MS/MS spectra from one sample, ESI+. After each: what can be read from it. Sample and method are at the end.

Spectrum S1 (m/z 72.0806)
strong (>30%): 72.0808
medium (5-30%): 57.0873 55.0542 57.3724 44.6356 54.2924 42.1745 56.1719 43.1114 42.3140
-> Ion formula C4H10N+; adduct and structure open. This scan alone may not settle the call. Retention time: 6.1 min. CE 50.

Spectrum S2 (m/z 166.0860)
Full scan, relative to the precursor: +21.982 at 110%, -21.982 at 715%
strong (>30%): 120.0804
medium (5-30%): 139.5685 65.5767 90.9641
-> Ion C9H12NO2+, likely [M+H]+ of C9H11NO2; structure open. This scan alone may not settle the call. Estimated probability 0.84. Retention time: 6.1 min. CE 50.
Possible structures for C9H11NO2 [M+H]+ (probability): Phenylalanine, NC(Cc1ccccc1)C(=O)O, p=33%; none of these, p=67%

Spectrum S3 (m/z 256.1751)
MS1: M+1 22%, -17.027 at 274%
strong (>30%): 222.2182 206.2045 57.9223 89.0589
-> Ion formula C10H26NO6+; adduct and structure open. Another ion of the same compound would help confirm this. Some main peaks are unassigned, so the spectrum may be mixed. Retention time: 6.0 min. CE 50.

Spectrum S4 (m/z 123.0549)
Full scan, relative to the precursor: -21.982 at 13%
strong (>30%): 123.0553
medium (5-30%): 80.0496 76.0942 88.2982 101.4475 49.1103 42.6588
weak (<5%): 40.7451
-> Ion formula C6H7N2O+; adduct and structure open. This scan alone may not settle the call. Retention time: 6.1 min. CE 50.

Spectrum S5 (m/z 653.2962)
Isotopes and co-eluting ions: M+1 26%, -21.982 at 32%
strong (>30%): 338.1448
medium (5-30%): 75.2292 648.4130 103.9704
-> Ion C24H42N10NaO10+, likely [2M+Na]+ of C12H21N5O5; structure open. Another ion of the same compound would help confirm this. Estimated probability 0.87. Retention time: 6.1 min. CE 50.

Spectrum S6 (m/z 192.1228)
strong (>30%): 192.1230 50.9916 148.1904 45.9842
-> Tentative composition C8H18NO4+. Some main peaks are unassigned, so the spectrum may be mixed. Retention time: 6.1 min. CE 50.

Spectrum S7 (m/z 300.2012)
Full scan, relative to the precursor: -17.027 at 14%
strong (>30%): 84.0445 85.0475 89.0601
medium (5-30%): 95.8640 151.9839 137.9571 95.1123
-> Tentative composition C12H30NO7+. This scan alone may not settle the call. Estimated probability 0.83. Retention time: 6.1 min. CE 50.

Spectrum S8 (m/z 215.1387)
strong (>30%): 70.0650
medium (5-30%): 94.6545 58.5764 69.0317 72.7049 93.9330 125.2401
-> Ion C10H19N2O3+, likely [M+H]+ of C10H18N2O3; structure open. Estimated probability 0.79. Retention time: 6.1 min. CE 50.

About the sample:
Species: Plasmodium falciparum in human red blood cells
Mass spectrometer: Thermo Orbitrap Exploris 240
Treatment: vehicle (DMSO)
Strain: PfD7-GFP
Health: infected
Material: red blood cells
Time: 8 h
Run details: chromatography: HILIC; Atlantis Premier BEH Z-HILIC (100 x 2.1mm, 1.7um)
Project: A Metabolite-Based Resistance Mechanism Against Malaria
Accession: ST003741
